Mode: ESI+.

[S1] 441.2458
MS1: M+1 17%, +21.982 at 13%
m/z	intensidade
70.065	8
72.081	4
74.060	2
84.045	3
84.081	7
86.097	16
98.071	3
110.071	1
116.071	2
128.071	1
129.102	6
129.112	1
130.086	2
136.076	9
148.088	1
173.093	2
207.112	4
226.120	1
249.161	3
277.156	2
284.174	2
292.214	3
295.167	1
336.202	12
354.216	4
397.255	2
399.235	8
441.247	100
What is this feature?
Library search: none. Formula candidates: C19H33N6O6+ 0.39. Losses from the precursor: C2H2O to 399.235. Small ions: 173.093 C7H13N2O3+, 136.076 C8H10NO+, 130.086 C6H12NO2+, 129.102 C6H13N2O+, 128.071 C6H10NO2+, 116.071 C5H10NO2+, 110.071 C5H8N3+, 98.071 C4H8N3+, 86.097 C5H12N+, 84.081 C5H10N+, 84.045 C4H6NO+, 74.060 C3H8NO+, 72.081 C4H10N+, 70.065 C4H8N+. Possible markers: 136.076 (tyrosine immonium), 86.097 (leucine or isoleucine immonium), 84.081 (lysine or pipecolate immonium). Retention 285 s. Energy setting: 30.

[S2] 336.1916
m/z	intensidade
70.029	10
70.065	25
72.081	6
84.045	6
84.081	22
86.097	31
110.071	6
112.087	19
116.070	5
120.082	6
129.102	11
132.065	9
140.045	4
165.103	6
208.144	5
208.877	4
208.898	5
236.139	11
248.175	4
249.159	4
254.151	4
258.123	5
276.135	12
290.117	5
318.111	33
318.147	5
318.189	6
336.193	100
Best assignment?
Best ion formula, uncertain: C17H26N3O4+. Confidence 0.63. The spectrum may be mixed. Retention 285 s. Energy setting: 30.
Peak assignments: 70.029: C3H4NO+; 70.065: C4H8N+; 72.081: C4H10N+; 84.045: C4H6NO+; 84.081: C5H10N+; 86.097: C5H12N+; 110.071: C5H8N3+; 112.087: C5H10N3+; 116.070: C5H10NO2+; 120.082: C8H10N+; 129.102: C6H13N2O+; 132.065: C5H10NO3+; 140.045: C5H6N3O2+ loss of C12H20O2; 165.103: C9H13N2O+ loss of C8H13NO3; 208.144: C11H18N3O+ loss of C6H8O3; 236.139: C12H18N3O2+ loss of C5H8O2; 248.175: C14H22N3O+ loss of C3H4O3; 249.159: C14H21N2O2+ loss of C3H5NO2; 254.151: C14H22O4+•; 276.135: C14H18N3O3+ loss of C3H8O; 336.193: precursor

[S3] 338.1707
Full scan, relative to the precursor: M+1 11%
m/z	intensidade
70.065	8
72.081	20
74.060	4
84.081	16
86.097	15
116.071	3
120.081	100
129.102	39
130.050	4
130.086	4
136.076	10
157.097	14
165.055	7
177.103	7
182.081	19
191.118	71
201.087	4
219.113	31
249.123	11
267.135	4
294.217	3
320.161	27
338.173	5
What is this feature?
[M+H]+ of C16H23N3O5; a weak lead is Thr-Ala-Phe, CC(NC(=O)C(N)C(C)O)C(=O)NC(Cc1ccccc1)C(=O)O or something close to it. Confidence 0.50. Retention 279 s. Energy setting: 30.
Peak assignments: 70.065: C4H8N+; 72.081: C4H10N+; 74.060: C3H8NO+; 84.081: C5H10N+; 86.097: C5H12N+; 120.081: C8H10N+; 129.102: C6H13N2O+; 130.086: C6H12NO2+; 136.076: C8H10NO+; 157.097: C7H13N2O2+ loss of C9H11NO3; 165.055: C9H9O3+ loss of C7H15N3O2; 177.103: C10H13N2O+ loss of C6H11NO4; 182.081: C9H12NO3+ loss of C7H12N2O2; 191.118: C11H15N2O+ loss of C5H9NO4; 219.113: C12H15N2O2+ loss of C4H9NO3; 249.123: C13H17N2O3+ loss of C3H7NO2; 267.135: C13H19N2O4+ loss of C3H5NO; 320.161: C16H22N3O4+ loss of H2O; 338.173: precursor

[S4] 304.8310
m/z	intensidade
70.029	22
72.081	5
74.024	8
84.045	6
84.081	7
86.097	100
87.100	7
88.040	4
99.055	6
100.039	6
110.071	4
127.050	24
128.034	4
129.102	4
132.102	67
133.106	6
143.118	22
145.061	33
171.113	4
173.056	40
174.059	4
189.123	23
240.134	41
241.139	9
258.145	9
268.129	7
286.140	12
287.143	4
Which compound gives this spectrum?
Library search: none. No formula scored well. Small ions: 100.039 C4H6NO2+, 99.055 C4H7N2O+, 86.097 C5H12N+, 84.081 C5H10N+, 84.045 C4H6NO+, 74.024 C2H4NO2+, 72.081 C4H10N+, 70.029 C3H4NO+. Possible markers: 86.097 (leucine or isoleucine immonium). The spectrum may be mixed. Retention 281 s. Energy setting: 30.

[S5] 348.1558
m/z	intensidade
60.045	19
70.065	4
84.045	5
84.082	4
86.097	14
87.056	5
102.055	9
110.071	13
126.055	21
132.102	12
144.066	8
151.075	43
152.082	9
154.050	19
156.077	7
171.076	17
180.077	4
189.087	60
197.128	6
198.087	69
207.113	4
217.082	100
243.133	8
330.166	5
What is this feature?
Likely formula C17H21N3O5 ([M+H]+, ion C17H22N3O5+). Confidence 0.79. The spectrum may be mixed. Retention 284 s. Energy setting: 30.
Peak assignments: 60.045: C2H6NO+; 70.065: C4H8N+; 84.045: C4H6NO+; 84.082: C5H10N+; 86.097: C5H12N+; 87.056: C3H7N2O+; 102.055: C4H8NO2+; 110.071: C5H8N3+; 126.055: C6H8NO2+; 132.102: C6H14NO2+; 144.066: C6H10NO3+; 151.075: C9H11O2+ loss of C8H11N3O3; 152.082: C7H10N3O+ loss of C10H12O4; 154.050: C7H8NO3+ loss of C10H14N2O2; 156.077: C6H10N3O2+ loss of C11H12O3; 171.076: C7H11N2O3+ loss of C10H11NO2; 189.087: C7H13N2O4+ loss of C10H9NO; 197.128: C10H17N2O2+ loss of C7H5NO3; 198.087: C8H12N3O3+ loss of C9H10O2; 217.082: C8H13N2O5+ loss of C9H9N; 243.133: C11H19N2O4+ loss of C6H3NO

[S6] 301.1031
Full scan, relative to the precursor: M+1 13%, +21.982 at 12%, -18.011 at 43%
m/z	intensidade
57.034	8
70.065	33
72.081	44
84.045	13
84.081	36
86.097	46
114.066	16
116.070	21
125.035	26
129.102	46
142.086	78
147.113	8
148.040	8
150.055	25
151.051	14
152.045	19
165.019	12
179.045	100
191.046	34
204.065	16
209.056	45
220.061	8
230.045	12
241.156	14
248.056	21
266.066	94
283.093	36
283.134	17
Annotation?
Likely formula C12H16N2O7 ([M+H]+, ion C12H17N2O7+). Confidence 0.83. Retention 281 s. Energy setting: 30.
Peak assignments: 57.034: C3H5O+; 70.065: C4H8N+; 72.081: C4H10N+; 84.045: C4H6NO+; 84.081: C5H10N+; 86.097: C5H12N+; 116.070: C5H10NO2+ loss of C7H7NO5; 125.035: C5H5N2O2+ loss of C7H12O5; 129.102: C6H13N2O+ loss of C6H4O6; 142.086: C7H12NO2+ loss of C5H5NO5; 148.040: C8H6NO2+ loss of C4H11NO5; 150.055: C8H8NO2+ loss of C4H9NO5; 151.051: C7H7N2O2+ loss of C5H10O5; 165.019: C8H5O4+ loss of C4H12N2O3; 179.045: C8H7N2O3+ loss of C4H10O4; 191.046: C9H7N2O3+ loss of C3H10O4; 204.065: C11H10NO3+ loss of CH7NO4; 209.056: C9H9N2O4+ loss of C3H8O3; 220.061: C11H10NO4+ loss of CH7NO3; 230.045: C12H8NO4+ loss of H9NO3; 248.056: C12H10NO5+ loss of 2 H2O + NH3; 266.066: C12H12NO6+ loss of H2O + NH3; 283.093: C12H15N2O6+ loss of H2O

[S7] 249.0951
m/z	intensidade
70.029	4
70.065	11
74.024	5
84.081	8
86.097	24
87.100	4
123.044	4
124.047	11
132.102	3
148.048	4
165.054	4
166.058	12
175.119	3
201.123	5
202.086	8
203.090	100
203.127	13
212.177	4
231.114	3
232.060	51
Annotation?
Ion formula C13H14NO4+; adduct and structure open. What was isolated is the M+1 isotope of that ion. The spectrum may be mixed. Retention 285 s. Energy setting: 30.

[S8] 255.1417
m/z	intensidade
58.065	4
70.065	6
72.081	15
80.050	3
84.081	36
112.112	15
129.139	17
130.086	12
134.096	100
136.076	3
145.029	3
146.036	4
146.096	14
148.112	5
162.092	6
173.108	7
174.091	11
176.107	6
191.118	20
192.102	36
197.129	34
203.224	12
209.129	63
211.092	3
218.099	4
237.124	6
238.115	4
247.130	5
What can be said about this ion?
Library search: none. No formula scored well. Small ions: 130.086 C6H12NO2+, 129.139 C7H17N2+, 84.081 C5H10N+, 72.081 C4H10N+, 70.065 C4H8N+. Possible markers: 84.081 (lysine or pipecolate immonium). The spectrum may be mixed. Retention 280 s. Energy setting: 30.

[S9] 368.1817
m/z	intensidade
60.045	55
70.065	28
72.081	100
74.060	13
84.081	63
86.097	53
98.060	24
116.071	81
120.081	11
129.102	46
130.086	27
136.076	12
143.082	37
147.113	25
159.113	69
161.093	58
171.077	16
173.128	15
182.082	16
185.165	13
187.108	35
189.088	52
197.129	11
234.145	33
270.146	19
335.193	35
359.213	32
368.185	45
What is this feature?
[M+H]+ of C17H25N3O6; a weak lead is Ser-Val-Tyr, CC(C)C(NC(=O)C(N)CO)C(=O)NC(Cc1ccc(O)cc1)C(=O)O or something close to it. Confidence 0.52. The spectrum may be mixed. Retention 286 s. Energy setting: 30.
Peak assignments: 60.045: C2H6NO+; 70.065: C4H8N+; 72.081: C4H10N+; 74.060: C3H8NO+; 84.081: C5H10N+; 86.097: C5H12N+; 98.060: C5H8NO+; 116.071: C5H10NO2+; 120.081: C8H10N+; 129.102: C6H13N2O+; 130.086: C6H12NO2+; 136.076: C8H10NO+; 143.082: C6H11N2O2+; 147.113: C6H15N2O2+; 159.113: C7H15N2O2+; 161.093: C6H13N2O3+; 171.077: C7H11N2O3+ loss of C10H15NO3; 173.128: C8H17N2O2+ loss of C9H9NO4; 182.082: C9H12NO3+ loss of C8H14N2O3; 185.165: C10H21N2O+ loss of C7H5NO5; 187.108: C8H15N2O3+ loss of C9H11NO3; 189.088: C7H13N2O4+ loss of C10H13NO2; 197.129: C10H17N2O2+ loss of C7H9NO4; 234.145: C9H20N3O4+ loss of C8H6O2; 270.146: C12H20N3O4+ loss of C5H6O2; 368.185: precursor
Ranked candidates for C17H25N3O6 [M+H]+: Ser-Val-Tyr, CC(C)C(NC(=O)C(N)CO)C(=O)NC(Cc1ccc(O)cc1)C(=O)O 0.28; not listed 0.72

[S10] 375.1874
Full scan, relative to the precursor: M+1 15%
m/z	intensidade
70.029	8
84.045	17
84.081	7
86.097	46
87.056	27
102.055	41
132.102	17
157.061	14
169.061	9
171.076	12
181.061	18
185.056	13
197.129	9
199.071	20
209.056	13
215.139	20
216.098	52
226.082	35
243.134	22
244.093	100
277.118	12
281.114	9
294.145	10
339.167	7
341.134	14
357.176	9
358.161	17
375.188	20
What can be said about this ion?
[M+H]+ of C15H26N4O7; a weak lead is Asn-Glu-Ile, CCC(C)C(NC(=O)C(CCC(=O)O)NC(=O)C(N)CC(N)=O)C(=O)O or something close to it. Confidence 0.52. Retention 278 s. Energy setting: 30.
Peak assignments: 70.029: C3H4NO+; 84.045: C4H6NO+; 84.081: C5H10N+; 86.097: C5H12N+; 87.056: C3H7N2O+; 102.055: C4H8NO2+; 132.102: C6H14NO2+; 157.061: C6H9N2O3+; 169.061: C7H9N2O3+; 171.076: C7H11N2O3+; 181.061: C8H9N2O3+ loss of C7H18N2O4; 185.056: C7H9N2O4+ loss of C8H18N2O3; 197.129: C10H17N2O2+ loss of C5H10N2O5; 199.071: C8H11N2O4+ loss of C7H16N2O3; 215.139: C10H19N2O3+ loss of C5H8N2O4; 216.098: C8H14N3O4+ loss of C7H13NO3; 226.082: C9H12N3O4+ loss of C6H15NO3; 243.134: C11H19N2O4+ loss of C4H8N2O3; 244.093: C9H14N3O5+ loss of C6H13NO2; 277.118: C14H17N2O4+ loss of CH10N2O3; 281.114: C13H17N2O5+ loss of C2H10N2O2; 294.145: C14H20N3O4+ loss of CH7NO3; 339.167: C15H23N4O5+ loss of 2 H2O; 357.176: C15H25N4O6+ loss of H2O; 358.161: C15H24N3O7+ loss of NH3; 375.188: precursor
Ranked candidates for C15H26N4O7 [M+H]+: Asn-Glu-Ile, CCC(C)C(NC(=O)C(CCC(=O)O)NC(=O)C(N)CC(N)=O)C(=O)O 0.34; Asn-Glu-Leu, CC(C)CC(NC(=O)C(CCC(=O)O)NC(=O)C(N)CC(N)=O)C(=O)O 0.03; not listed 0.63

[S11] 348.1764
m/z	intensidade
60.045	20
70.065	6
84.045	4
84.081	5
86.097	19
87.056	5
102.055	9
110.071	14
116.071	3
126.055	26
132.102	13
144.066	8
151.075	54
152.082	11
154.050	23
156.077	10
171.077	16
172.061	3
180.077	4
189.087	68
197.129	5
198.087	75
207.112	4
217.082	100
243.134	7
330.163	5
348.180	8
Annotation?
[M+H]+ of C14H25N3O7; a weak lead is Ser-Glu-Ile, CCC(C)C(NC(=O)C(CCC(=O)O)NC(=O)C(N)CO)C(=O)O or something close to it. Confidence 0.51. The spectrum may be mixed. Retention 284 s. Energy setting: 30.
Peak assignments: 60.045: C2H6NO+; 70.065: C4H8N+; 84.081: C5H10N+; 86.097: C5H12N+; 87.056: C3H7N2O+; 102.055: C4H8NO2+; 110.071: C5H8N3+; 126.055: C6H8NO2+; 132.102: C6H14NO2+; 144.066: C6H10NO3+; 151.075: C9H11O2+ loss of C5H15N3O5; 152.082: C7H10N3O+ loss of C7H16O6; 154.050: C7H8NO3+ loss of C7H18N2O4; 156.077: C6H10N3O2+ loss of C8H16O5; 171.077: C7H11N2O3+ loss of C7H15NO4; 180.077: C8H10N3O2+ loss of C6H16O5; 189.087: C7H13N2O4+ loss of C7H13NO3; 197.129: C10H17N2O2+ loss of C4H9NO5; 198.087: C8H12N3O3+ loss of C6H14O4; 217.082: C8H13N2O5+ loss of C6H13NO2; 243.134: C11H19N2O4+ loss of C3H7NO3; 348.180: precursor
Ranked candidates for C14H25N3O7 [M+H]+: Ser-Glu-Leu, CC(C)CC(NC(=O)C(CCC(=O)O)NC(=O)C(N)CO)C(=O)O 0.24; Ser-Glu-Ile, CCC(C)C(NC(=O)C(CCC(=O)O)NC(=O)C(N)CO)C(=O)O 0.07; not listed 0.69

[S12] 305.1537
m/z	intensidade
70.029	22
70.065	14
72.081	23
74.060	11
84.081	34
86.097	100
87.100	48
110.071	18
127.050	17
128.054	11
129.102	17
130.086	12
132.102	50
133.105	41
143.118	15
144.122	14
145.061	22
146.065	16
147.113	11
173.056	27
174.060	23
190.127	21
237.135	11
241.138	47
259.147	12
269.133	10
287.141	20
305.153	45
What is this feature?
Likely formula C12H21N3O6 ([M+H]+, ion C12H22N3O6+). What was isolated is the M+1 isotope of that ion. Confidence 0.92. The spectrum may be mixed. Retention 281 s. Energy setting: 30.

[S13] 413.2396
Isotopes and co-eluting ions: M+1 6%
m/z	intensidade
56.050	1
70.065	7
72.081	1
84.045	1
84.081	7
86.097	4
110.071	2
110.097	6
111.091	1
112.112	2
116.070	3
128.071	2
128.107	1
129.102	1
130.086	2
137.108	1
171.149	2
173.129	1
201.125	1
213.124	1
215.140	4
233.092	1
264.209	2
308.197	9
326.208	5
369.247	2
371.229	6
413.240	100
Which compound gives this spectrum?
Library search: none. Formula candidates: C19H33N4O6+ 0.48. Losses from the precursor: C2H2O to 371.229. Small ions: 173.129 C8H17N2O2+, 171.149 C9H19N2O+, 130.086 C6H12NO2+, 129.102 C6H13N2O+, 128.107 C7H14NO+, 128.071 C6H10NO2+, 116.070 C5H10NO2+, 112.112 C7H14N+, 110.097 C7H12N+, 110.071 C5H8N3+, 86.097 C5H12N+, 84.081 C5H10N+, 84.045 C4H6NO+, 72.081 C4H10N+, 70.065 C4H8N+, 56.050 C3H6N+. Possible markers: 110.071 (histidine immonium), 86.097 (leucine or isoleucine immonium), 84.081 (lysine or pipecolate immonium). Retention 284 s. Energy setting: 30.

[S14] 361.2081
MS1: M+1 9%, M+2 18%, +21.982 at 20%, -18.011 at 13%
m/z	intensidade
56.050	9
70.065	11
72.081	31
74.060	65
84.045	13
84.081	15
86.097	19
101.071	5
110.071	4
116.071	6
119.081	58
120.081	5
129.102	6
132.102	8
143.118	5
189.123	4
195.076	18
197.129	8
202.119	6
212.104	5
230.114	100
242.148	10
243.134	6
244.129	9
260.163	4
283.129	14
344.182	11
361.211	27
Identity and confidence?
[M+H]+ of C15H28N4O6; a weak lead is Thr-Gln-Ile, CCC(C)C(NC(=O)C(CCC(N)=O)NC(=O)C(N)C(C)O)C(=O)O or something close to it. Confidence 0.51. Retention 280 s. Energy setting: 30.
Peak assignments: 56.050: C3H6N+; 70.065: C4H8N+; 72.081: C4H10N+; 74.060: C3H8NO+; 84.045: C4H6NO+; 84.081: C5H10N+; 86.097: C5H12N+; 101.071: C4H9N2O+; 116.071: C5H10NO2+; 119.081: C4H11N2O2+; 120.081: C8H10N+; 129.102: C6H13N2O+; 132.102: C6H14NO2+; 143.118: C7H15N2O+; 189.123: C8H17N2O3+ loss of C7H12N2O3; 195.076: C9H11N2O3+ loss of C6H18N2O3; 197.129: C10H17N2O2+ loss of C5H12N2O4; 202.119: C8H16N3O3+ loss of C7H13NO3; 212.104: C9H14N3O3+ loss of C6H15NO3; 230.114: C9H16N3O4+ loss of C6H13NO2; 243.134: C11H19N2O4+ loss of C4H10N2O2; 244.129: C10H18N3O4+ loss of C5H11NO2; 283.129: C13H19N2O5+ loss of C2H10N2O; 344.182: C15H26N3O6+ loss of NH3; 361.211: precursor
Ranked candidates for C15H28N4O6 [M+H]+: Thr-Gln-Leu, CC(C)CC(NC(=O)C(CCC(N)=O)NC(=O)C(N)C(C)O)C(=O)O 0.17; Thr-Gln-Ile, CCC(C)C(NC(=O)C(CCC(N)=O)NC(=O)C(N)C(C)O)C(=O)O 0.09; not listed 0.74

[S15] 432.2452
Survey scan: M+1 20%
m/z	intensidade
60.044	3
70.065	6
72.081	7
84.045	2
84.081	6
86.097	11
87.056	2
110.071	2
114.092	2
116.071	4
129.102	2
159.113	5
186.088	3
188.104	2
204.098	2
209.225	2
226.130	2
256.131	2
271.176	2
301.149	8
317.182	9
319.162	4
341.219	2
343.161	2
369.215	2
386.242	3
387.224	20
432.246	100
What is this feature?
Best ion formula, uncertain: C18H34N5O7+. Confidence 0.77. Retention 284 s. Energy setting: 30.
Peak assignments: 60.044: C2H6NO+; 70.065: C4H8N+; 72.081: C4H10N+; 84.045: C4H6NO+; 84.081: C5H10N+; 86.097: C5H12N+; 87.056: C3H7N2O+; 110.071: C5H8N3+; 114.092: C6H12NO+; 116.071: C5H10NO2+; 129.102: C6H13N2O+; 159.113: C7H15N2O2+; 186.088: C7H12N3O3+; 204.098: C7H14N3O4+; 226.130: C9H16N5O2+; 256.131: C13H20O5+•; 271.176: C12H23N4O3+ loss of C6H11NO4; 317.182: C13H25N4O5+ loss of C5H9NO2; 319.162: C12H23N4O6+ loss of C6H11NO; 341.219: C16H29N4O4+ loss of C2H5NO3; 343.161: C14H23N4O6+ loss of C4H11NO; 369.215: C17H29N4O5+ loss of CH5NO2; 387.224: C17H31N4O6+ loss of CH3NO; 432.246: precursor

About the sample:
MS platform: Thermo Q Exactive Orbitrap
Run type: pooled QC
This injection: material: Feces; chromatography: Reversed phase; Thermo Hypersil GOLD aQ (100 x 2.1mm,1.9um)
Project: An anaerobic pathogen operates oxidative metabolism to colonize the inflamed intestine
